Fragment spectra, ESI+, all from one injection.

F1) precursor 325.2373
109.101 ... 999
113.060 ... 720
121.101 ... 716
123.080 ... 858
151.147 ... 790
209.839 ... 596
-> Ion formula C19H33O4+; adduct and structure open. This scan alone may not settle the call. Confidence 0.96. Retention 1.0 min. Collision energy 30.
Annotated peaks: m/z 123.080 C8H11O+; m/z 121.101 C9H13+; m/z 113.060 C6H9O2+; m/z 109.101 C8H13+

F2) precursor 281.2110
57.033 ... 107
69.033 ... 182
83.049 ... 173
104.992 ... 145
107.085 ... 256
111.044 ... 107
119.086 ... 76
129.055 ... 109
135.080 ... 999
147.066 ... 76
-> Best ion formula, uncertain: C17H29O3+. Confidence 0.74. The spectrum may be mixed. Retention 1.0 min. Collision energy 30.
Chance of each structure for C17H28O3 [M+H]+: Dihydropanaxacol, CCCCCCCC(O)C(O)CC#CC#CC(O)CC 0.12; not listed 0.88
Annotated peaks: m/z 135.080 C9H11O+; m/z 129.055 C6H9O3+; m/z 119.086 C9H11+; m/z 111.044 C6H7O2+; m/z 107.085 C8H11+; m/z 83.049 C5H7O+; m/z 69.033 C4H5O+; m/z 57.033 C3H5O+

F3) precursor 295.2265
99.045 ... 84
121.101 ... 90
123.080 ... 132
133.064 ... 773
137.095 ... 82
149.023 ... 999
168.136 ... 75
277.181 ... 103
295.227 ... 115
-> Best ion formula, uncertain: C18H31O3+. The spectrum may be mixed. Retention 1.0 min. Collision energy 30.

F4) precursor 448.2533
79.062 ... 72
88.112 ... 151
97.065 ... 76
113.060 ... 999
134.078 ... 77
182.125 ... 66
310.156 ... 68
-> Best ion formula, uncertain: C21H38NO9+. This ion alone may not settle the call. Confidence 0.83. Retention 1.0 min. Collision energy 30.
Annotated peaks: m/z 113.060 C6H9O2+; m/z 97.065 C6H9O+; m/z 88.112 C5H14N+

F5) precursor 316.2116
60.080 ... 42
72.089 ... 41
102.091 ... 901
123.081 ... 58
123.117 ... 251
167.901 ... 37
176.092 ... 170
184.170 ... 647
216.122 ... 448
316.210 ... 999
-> Tentatively COC(=O)CCC(=O)OCCN1C(C)(C)CC(O)CC1(C)C or a related isomer (C16H29NO5, [M+H]+). Confidence 0.52. Retention 1.0 min. Collision energy 30.
Chance of each structure for C16H29NO5 [M+H]+: COC(=O)CCC(=O)OCCN1C(C)(C)CC(O)CC1(C)C 0.33; C=C(CC(=O)OC)OOCCN1C(C)(C)CC(O)CC1(C)C 0.13; CC1(C)CC(O)CC(C)(C)N1CCOC(=O)CCCC(=O)O (in silico) 0.04; not listed 0.50
Annotated peaks: m/z 316.210 precursor; m/z 216.122 C10H18NO4+; m/z 184.170 C11H22NO+; m/z 176.092 C7H14NO4+; m/z 123.117 C9H15+; m/z 102.091 C5H12NO+; m/z 60.080 C3H10N+

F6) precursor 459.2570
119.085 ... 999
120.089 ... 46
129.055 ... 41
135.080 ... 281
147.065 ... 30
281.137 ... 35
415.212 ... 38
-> By mass alone: 135.080 C9H11O+, 119.085 C9H11+. Retention 1.0 min. Collision energy 30.

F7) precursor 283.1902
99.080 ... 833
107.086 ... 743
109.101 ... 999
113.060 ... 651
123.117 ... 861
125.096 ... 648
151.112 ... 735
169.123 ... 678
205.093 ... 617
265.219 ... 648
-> Best ion formula, uncertain: C16H27O4+. Confidence 0.71. The spectrum may be mixed. Retention 1.0 min. Collision energy 30.
Chance of each structure for C16H26O4 [M+H]+: 10-(2-but-1-enoxyethenoxy)dec-9-enoic acid, CCC=COC=COC=CCCCCCCCC(=O)O 0.28; CC(=O)OCC=C(C)CCC=C(C)C1OC(C)C(C)O1 0.05; not listed 0.67
Annotated peaks: m/z 169.123 C10H17O2+; m/z 151.112 C10H15O+; m/z 125.096 C8H13O+; m/z 123.117 C9H15+; m/z 113.060 C6H9O2+; m/z 109.101 C8H13+; m/z 107.086 C8H11+; m/z 99.080 C6H11O+

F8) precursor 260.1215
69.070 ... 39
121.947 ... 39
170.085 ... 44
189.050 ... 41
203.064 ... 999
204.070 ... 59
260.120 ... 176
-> Ranked ion formulas (unconfirmed): C14H18N3S+ (score 0.74, explains 58%). Retention 1.0 min. Collision energy 30.

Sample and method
Organism or sample type: Caenorhabditis elegans
MS platform: Thermo Orbitrap ID-X Tribrid
Time: day 1 adult
Material: whole worms (day 1 adults)
Genotype: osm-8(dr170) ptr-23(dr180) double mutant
Medium: NGM plates with OP50, 51 mM NaCl
Method: positive mode lipidomics, C18
Run details: sample source: C.Elegans tissue
Title: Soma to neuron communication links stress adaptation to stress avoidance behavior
